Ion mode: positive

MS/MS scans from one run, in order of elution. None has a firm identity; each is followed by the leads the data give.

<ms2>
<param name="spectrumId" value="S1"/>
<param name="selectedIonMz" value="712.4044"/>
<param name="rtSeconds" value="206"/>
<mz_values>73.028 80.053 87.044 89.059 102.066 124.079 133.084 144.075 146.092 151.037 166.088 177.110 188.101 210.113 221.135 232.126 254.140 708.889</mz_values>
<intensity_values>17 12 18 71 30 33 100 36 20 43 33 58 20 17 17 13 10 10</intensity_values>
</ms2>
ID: Low-mass fragments fit 146.092 C5H12N3O2+, 102.066 C3H8N3O+, 87.044 C4H7O2+, 73.028 C3H5O2+.

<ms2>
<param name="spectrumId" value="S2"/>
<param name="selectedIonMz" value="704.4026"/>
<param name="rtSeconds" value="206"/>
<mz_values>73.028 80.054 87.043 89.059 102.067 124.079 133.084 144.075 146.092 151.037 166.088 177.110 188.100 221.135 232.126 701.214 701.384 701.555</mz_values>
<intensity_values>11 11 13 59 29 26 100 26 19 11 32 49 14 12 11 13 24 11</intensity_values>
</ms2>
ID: Low-mass fragments fit 102.067 C3H8N3O+, 73.028 C3H5O2+.

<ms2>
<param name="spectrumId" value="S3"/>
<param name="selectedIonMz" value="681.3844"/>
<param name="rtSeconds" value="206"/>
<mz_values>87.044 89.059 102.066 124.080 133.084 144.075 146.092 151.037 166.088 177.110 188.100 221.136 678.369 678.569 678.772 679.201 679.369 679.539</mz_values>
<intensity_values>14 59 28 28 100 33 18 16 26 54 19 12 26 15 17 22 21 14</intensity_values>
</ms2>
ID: Low-mass fragments fit 102.066 C3H8N3O+, 87.044 C4H7O2+.

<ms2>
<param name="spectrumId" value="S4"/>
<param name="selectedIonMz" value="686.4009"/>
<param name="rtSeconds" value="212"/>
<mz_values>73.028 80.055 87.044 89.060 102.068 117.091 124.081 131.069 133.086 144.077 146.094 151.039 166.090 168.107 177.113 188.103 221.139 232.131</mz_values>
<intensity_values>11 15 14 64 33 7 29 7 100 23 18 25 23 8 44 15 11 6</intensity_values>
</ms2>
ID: Low-mass fragments fit 144.077 C5H10N3O2+, 133.086 C6H13O3+, 117.091 C6H13O2+, 89.060 C4H9O2+, 87.044 C4H7O2+, 73.028 C3H5O2+. Possible markers: 133.086 (polyethylene glycol unit), 89.060 (polyethylene glycol unit).

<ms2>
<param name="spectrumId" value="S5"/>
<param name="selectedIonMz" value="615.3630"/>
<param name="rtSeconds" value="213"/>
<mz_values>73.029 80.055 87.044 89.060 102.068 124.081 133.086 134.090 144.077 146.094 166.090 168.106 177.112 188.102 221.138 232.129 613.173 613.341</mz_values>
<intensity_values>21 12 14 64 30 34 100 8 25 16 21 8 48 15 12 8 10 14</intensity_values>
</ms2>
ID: Low-mass fragments fit 144.077 C5H10N3O2+, 133.086 C6H13O3+, 89.060 C4H9O2+, 87.044 C4H7O2+. Possible markers: 133.086 (polyethylene glycol unit), 89.060 (polyethylene glycol unit).

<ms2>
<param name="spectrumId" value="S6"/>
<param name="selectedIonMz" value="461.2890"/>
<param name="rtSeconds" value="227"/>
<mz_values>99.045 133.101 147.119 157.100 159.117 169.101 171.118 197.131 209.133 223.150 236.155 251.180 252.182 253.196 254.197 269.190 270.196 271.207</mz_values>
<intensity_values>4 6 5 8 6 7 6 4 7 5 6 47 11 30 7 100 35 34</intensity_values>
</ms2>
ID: C27H41O6+; most likely C27H40O6 as [M+H]+. No structure assigned. Class: Steroids and steroid derivatives. Confidence 0.72.
Peak formulas, by exact mass: m/z 269.190 C19H25O+ loss of C8H16O5; m/z 253.196 C19H25+; m/z 251.180 C19H23+; m/z 209.133 C16H17+; m/z 169.101 C13H13+; m/z 159.117 C12H15+; m/z 133.101 C10H13+; m/z 99.045 C5H7O2+

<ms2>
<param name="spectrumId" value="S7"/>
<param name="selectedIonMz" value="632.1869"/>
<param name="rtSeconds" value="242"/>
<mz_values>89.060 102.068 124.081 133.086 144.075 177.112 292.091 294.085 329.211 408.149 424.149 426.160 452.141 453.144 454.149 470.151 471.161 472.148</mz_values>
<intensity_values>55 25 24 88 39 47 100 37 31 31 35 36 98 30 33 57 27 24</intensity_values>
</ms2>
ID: Low-mass fragments fit 133.086 C6H13O3+, 89.060 C4H9O2+. Possible markers: 133.086 (polyethylene glycol unit), 89.060 (polyethylene glycol unit).

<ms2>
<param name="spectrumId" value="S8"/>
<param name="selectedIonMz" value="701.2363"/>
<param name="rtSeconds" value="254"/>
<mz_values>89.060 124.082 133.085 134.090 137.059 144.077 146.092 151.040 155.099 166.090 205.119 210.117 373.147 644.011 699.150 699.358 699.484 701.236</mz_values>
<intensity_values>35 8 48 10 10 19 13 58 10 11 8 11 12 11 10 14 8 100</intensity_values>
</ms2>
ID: Low-mass fragments fit 146.092 C5H12N3O2+, 144.077 C5H10N3O2+, 89.060 C4H9O2+. Possible markers: 89.060 (polyethylene glycol unit).

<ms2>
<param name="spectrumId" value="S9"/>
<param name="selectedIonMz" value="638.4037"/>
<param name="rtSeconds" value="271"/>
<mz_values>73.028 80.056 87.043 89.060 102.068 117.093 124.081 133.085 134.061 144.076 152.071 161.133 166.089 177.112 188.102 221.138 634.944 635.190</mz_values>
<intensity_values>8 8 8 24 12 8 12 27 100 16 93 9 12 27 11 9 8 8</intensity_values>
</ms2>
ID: C38H56NO7+; most likely C38H55NO7 as [M+H]+. No structure assigned. A better scan would help confirm this. Confidence 0.78.
Peak formulas, by exact mass: m/z 161.133 C12H17+; m/z 152.071 C8H10NO2+; m/z 134.061 C8H8NO+; m/z 87.043 C4H7O2+; m/z 73.028 C3H5O2+
Chance of each structure for C38H55NO7 [M+H]+: CNc1ccccc1C(=O)OC1CC2(C)C(O)CC3(C)C(C(=O)CC4C5(C)CCC(O)C(C)(CO)C5CCC43C)C2CC1(C)C=O, p=32%; CNc1ccccc1C(=O)OC1CC2(C)C(O)CC3(C)C4(C)CCC5C(C)(CO)C(O)CCC5(C)C4CC4OC43C2CC1(C)C=O, p=13%; something else, p=55%

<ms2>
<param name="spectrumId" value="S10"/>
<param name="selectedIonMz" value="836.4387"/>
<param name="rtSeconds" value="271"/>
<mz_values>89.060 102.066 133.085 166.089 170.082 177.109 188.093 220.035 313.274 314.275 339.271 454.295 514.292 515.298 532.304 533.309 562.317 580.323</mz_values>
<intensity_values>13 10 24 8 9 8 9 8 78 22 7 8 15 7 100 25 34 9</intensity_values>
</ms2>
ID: Low-mass fragments fit 102.066 C3H8N3O+, 89.060 C4H9O2+.

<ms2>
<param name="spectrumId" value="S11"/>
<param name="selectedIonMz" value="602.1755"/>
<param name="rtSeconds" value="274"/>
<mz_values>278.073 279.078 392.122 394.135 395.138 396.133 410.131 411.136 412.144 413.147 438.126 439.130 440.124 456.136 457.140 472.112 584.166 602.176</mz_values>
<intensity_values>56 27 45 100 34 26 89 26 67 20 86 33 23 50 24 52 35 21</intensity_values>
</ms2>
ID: Mass differences fit H2O to 584.166. Formula candidates: C22H36NO16S+ (score 0.08, explains 100%).

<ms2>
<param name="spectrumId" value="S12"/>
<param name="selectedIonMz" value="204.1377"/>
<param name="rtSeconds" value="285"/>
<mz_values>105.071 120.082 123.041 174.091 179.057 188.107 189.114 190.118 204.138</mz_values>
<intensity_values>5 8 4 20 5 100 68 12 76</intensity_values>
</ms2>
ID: C13H18NO+; most likely C13H17NO as [M+H]+. No structure assigned. Confidence 0.85.
Peak formulas, by exact mass: m/z 204.138 C13H18NO+ precursor; m/z 189.114 C12H15NO+•; m/z 188.107 C12H14NO+ loss of CH4; m/z 174.091 C11H12NO+ loss of C2H6; m/z 120.082 C8H10N+ loss of C5H8O

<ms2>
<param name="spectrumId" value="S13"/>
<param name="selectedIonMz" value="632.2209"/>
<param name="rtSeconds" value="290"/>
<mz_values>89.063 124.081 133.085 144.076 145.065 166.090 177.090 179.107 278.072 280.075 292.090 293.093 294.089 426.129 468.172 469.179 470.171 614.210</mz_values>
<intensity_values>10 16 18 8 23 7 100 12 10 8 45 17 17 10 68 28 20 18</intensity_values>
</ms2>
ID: Mass differences fit H2O to 614.210.

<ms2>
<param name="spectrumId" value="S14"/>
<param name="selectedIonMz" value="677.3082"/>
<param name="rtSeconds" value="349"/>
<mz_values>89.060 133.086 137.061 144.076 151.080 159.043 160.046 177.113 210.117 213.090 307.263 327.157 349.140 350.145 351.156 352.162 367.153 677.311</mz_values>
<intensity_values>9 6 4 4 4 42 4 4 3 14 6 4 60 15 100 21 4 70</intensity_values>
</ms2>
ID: Low-mass fragments fit 133.086 C6H13O3+, 89.060 C4H9O2+.

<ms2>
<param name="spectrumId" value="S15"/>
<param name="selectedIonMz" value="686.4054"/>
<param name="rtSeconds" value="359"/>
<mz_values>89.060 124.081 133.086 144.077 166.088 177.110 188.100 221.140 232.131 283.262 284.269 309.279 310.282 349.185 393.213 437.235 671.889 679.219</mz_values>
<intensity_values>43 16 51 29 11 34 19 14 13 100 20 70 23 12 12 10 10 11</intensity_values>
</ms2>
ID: Low-mass fragments fit 144.077 C5H10N3O2+, 133.086 C6H13O3+, 89.060 C4H9O2+. Possible markers: 133.086 (polyethylene glycol unit), 89.060 (polyethylene glycol unit).
